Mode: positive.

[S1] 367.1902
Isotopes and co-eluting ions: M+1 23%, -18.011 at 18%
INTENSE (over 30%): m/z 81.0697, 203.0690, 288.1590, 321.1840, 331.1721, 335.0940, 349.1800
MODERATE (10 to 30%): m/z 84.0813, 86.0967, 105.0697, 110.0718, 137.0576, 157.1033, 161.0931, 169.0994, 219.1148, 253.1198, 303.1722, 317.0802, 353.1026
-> Mass differences fit H2O to 349.1800, CH2O2 to 321.1840. Fragments with one fitting formula: 110.0718 C5H8N3+, 105.0697 C8H9+, 86.0967 C5H12N+, 84.0813 C5H10N+, 81.0697 C6H9+. Elutes at 589 s. CE 32.

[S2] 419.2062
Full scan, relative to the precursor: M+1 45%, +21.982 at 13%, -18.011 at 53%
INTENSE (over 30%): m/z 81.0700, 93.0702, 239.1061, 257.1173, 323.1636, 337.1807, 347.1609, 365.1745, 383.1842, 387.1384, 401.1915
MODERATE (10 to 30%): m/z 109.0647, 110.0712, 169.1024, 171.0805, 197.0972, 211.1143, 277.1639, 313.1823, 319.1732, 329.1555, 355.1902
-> Composition C23H31O7+; not identified further. Elutes at 589 s. CE 32.
Peak assignments: 365.1745: C23H25O4+ (3 H2O lost); 355.1902: C22H27O4+ (CH2O2 + H2O lost); 337.1807: C22H25O3+ (CH6O4 lost); 323.1636: C21H23O3+ (C2H8O4 lost); 277.1639: C13H25O6+; 257.1173: C16H17O3+; 239.1061: C16H15O2+; 197.0972: C14H13O+; 171.0805: C12H11O+; 109.0647: C7H9O+; 93.0702: C7H9+; 81.0700: C6H9+

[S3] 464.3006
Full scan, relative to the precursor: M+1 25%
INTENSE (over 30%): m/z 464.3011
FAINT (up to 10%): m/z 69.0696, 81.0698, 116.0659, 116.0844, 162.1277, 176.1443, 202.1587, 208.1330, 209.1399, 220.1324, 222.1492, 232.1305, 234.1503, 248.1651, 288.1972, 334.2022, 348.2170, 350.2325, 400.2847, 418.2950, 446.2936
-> Likely formula C26H41NO6 ([M+H]+, ion C26H42NO6+). Elutes at 590 s. CE 32.
Peak assignments: 464.3011: C26H42NO6+ (precursor); 418.2950: C25H40NO4+ (CH2O2 lost); 400.2847: C25H38NO3+ (CH2O2 + H2O lost); 350.2325: C20H32NO4+; 348.2170: C20H30NO4+; 334.2022: C19H28NO4+; 248.1651: C15H22NO2+; 222.1492: C13H20NO2+; 220.1324: C13H18NO2+; 208.1330: C12H18NO2+; 202.1587: C14H20N+; 176.1443: C12H18N+; 162.1277: C11H16N+; 81.0698: C6H9+; 69.0696: C5H9+

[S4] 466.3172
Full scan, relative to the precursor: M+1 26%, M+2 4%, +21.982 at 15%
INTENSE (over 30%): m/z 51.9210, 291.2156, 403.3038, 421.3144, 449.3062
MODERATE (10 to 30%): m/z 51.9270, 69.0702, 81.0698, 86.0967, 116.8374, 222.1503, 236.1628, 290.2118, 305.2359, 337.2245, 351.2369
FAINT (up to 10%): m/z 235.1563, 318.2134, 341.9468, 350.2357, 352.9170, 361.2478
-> Composition C26H44NO6+; not identified further. A better scan would help confirm this. Some main peaks are unassigned, so the spectrum may be mixed. Elutes at 590 s. CE 32.

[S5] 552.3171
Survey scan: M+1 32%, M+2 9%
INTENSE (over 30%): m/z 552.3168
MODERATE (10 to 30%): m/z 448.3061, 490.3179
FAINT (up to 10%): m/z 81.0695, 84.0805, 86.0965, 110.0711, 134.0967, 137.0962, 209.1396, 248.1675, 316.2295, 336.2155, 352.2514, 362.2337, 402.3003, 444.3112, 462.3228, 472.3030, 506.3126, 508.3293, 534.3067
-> Mass differences fit H2O to 534.3067. Fragments with one fitting formula: 137.0962 C9H13O+, 134.0967 C9H12N+, 110.0711 C5H8N3+, 86.0965 C5H12N+, 84.0805 C5H10N+, 81.0695 C6H9+. Tentative formulas, best first: C30H42N5O5+ (89% of fragment height). Elutes at 590 s. CE 32.

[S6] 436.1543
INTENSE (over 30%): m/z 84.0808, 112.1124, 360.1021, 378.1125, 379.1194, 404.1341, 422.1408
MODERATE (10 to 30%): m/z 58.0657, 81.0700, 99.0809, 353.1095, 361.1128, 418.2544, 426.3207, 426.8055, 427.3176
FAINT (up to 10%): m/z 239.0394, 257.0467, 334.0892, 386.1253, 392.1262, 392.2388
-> Fragments with one fitting formula: 112.1124 C7H14N+, 99.0809 C6H11O+, 84.0808 C5H10N+, 81.0700 C6H9+, 58.0657 C3H8N+. Elutes at 590 s. CE 32.

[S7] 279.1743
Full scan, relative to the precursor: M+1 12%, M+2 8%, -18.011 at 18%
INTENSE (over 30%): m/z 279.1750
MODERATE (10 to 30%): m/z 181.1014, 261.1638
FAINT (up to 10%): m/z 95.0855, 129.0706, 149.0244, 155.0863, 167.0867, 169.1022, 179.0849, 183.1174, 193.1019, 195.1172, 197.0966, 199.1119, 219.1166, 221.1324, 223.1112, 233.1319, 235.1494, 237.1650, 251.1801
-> A weak lead: FA 20:8, C20H24O2, [M+H-H2O]+. Elutes at 591 s. CE 32.
Peak assignments: 279.1750: C20H23O+ (precursor); 261.1638: C20H21+ (H2O lost); 251.1801: C19H23+ (CO lost); 237.1650: C18H21+ (C2H2O lost); 233.1319: C18H17+ (C2H6O lost); 223.1112: C16H15O+ (C4H8 lost); 221.1324: C17H17+ (C3H6O lost); 219.1166: C17H15+ (C3H8O lost); 199.1119: C14H15O+ (C6H8 lost); 197.0966: C14H13O+ (C6H10 lost); 195.1172: C15H15+ (C5H8O lost); 193.1019: C15H13+ (C5H10O lost); 183.1174: C14H15+ (C6H8O lost); 181.1014: C14H13+ (C6H10O lost); 179.0849: C14H11+; 169.1022: C13H13+; 155.0863: C12H11+; 129.0706: C10H9+; 95.0855: C7H11+

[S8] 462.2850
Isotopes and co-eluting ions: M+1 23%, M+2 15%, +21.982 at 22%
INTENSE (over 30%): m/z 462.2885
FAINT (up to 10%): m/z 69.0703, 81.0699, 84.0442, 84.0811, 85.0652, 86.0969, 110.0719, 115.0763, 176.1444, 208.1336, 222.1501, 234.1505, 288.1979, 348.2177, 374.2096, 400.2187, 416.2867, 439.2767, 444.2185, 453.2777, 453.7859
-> Fragments with one fitting formula: 86.0969 C5H12N+, 85.0652 C5H9O+, 84.0811 C5H10N+, 84.0442 C4H6NO+, 81.0699 C6H9+, 69.0703 C5H9+. Elutes at 591 s. CE 32.

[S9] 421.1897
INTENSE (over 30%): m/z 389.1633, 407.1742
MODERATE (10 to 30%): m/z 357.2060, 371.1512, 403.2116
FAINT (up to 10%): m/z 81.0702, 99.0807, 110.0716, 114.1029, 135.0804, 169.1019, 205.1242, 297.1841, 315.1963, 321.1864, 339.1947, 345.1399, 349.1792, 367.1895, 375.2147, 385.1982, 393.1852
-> Mass differences fit CH4O to 389.1633. Fragments with one fitting formula: 135.0804 C9H11O+, 114.1029 C5H12N3+, 81.0702 C6H9+. The spectrum may be mixed. Elutes at 591 s. CE 32.

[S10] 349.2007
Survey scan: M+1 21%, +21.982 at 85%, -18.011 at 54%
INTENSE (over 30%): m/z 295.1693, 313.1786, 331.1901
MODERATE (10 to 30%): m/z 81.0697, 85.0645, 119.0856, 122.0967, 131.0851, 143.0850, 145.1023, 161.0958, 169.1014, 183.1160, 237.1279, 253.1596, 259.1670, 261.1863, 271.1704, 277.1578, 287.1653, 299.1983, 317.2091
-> Composition C20H29O5+; not identified further. Elutes at 591 s. CE 32.
Peak assignments: 331.1901: C20H27O4+ (H2O lost); 295.1693: C20H23O2+ (3 H2O lost); 287.1653: C18H23O3+ (C2H6O2 lost); 271.1704: C18H23O2+ (C2H6O3 lost); 253.1596: C18H21O+ (C2H8O4 lost); 237.1279: C17H17O+; 169.1014: C13H13+; 161.0958: C11H13O+; 145.1023: C11H13+; 143.0850: C11H11+; 131.0851: C10H11+; 119.0856: C9H11+; 85.0645: C5H9O+; 81.0697: C6H9+

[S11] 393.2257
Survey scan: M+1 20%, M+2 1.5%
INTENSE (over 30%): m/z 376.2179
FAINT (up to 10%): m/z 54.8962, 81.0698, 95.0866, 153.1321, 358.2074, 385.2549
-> Best ion formula, uncertain: C20H34NaO6+. A better scan would help confirm this. Some main peaks are unassigned, so the spectrum may be mixed. Elutes at 591 s. CE 32.

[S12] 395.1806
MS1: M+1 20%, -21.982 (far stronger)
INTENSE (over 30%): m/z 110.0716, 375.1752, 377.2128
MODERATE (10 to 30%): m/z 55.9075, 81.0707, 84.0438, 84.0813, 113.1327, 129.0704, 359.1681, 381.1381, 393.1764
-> Mass differences fit HF to 375.1752. Fragments with one fitting formula: 129.0704 C10H9+, 113.1327 C8H17+, 110.0716 C5H8N3+, 84.0813 C5H10N+. Elutes at 592 s. CE 32.

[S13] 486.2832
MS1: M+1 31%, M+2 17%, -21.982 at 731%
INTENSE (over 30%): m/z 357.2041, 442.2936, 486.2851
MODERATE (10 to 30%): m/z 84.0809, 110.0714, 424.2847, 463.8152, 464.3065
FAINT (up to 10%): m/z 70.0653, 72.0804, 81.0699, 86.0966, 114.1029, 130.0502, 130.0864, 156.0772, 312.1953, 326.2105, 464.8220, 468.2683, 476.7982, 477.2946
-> Likely formula C26H41NO6 ([M+Na]+, ion C26H41NNaO6+). This ion alone may not settle the call. Elutes at 592 s. CE 32.
Peak assignments: 486.2851: C26H41NNaO6+ (precursor); 442.2936: C25H41NNaO4+ (CO2 lost); 357.2041: C20H30NaO4+; 326.2105: C19H29NNaO2+; 312.1953: C20H26NO2+; 130.0864: C6H12NO2+; 130.0502: C5H8NO3+; 86.0966: C5H12N+; 84.0809: C5H10N+; 81.0699: C6H9+; 72.0804: C4H10N+; 70.0653: C4H8N+

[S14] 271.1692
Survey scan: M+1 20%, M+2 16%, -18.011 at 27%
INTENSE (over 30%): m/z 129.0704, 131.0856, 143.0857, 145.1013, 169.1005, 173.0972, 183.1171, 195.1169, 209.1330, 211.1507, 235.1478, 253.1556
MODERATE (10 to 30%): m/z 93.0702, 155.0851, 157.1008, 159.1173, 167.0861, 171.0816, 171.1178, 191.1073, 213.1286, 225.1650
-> Mass differences fit 2 H2O to 235.1478, CH2O2 to 225.1650. Fragments with one fitting formula: 167.0861 C13H11+, 159.1173 C12H15+, 157.1008 C12H13+, 155.0851 C12H11+, 145.1013 C11H13+, 143.0857 C11H11+, 131.0856 C10H11+, 129.0704 C10H9+, 93.0702 C7H9+. Elutes at 592 s. CE 32.

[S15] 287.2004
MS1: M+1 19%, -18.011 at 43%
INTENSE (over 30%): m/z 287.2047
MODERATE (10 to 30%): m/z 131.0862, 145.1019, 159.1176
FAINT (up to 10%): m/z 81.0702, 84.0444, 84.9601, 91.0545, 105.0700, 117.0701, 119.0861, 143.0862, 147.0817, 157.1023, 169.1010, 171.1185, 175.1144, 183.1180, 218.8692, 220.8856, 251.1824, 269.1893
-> Mass differences fit H2O to 269.1893. Fragments with one fitting formula: 169.1010 C13H13+, 145.1019 C11H13+, 143.0862 C11H11+, 131.0862 C10H11+, 119.0861 C9H11+, 117.0701 C9H9+, 105.0700 C8H9+, 91.0545 C7H7+, 84.0444 C4H6NO+, 81.0702 C6H9+. Elutes at 592 s. CE 32.

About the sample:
Sample origin: Homo sapiens
Instrument: Thermo Q Exactive HF-X Orbitrap
Clinical group: low semen quality
Material: seminal plasma
Birth outcome: Not-live birth
Sample: chromatography: Reversed phase; Acquity UPLC HSS T3 C18 (100 x 2.1mm, 1.8um); seminal quality: LSQ
Project: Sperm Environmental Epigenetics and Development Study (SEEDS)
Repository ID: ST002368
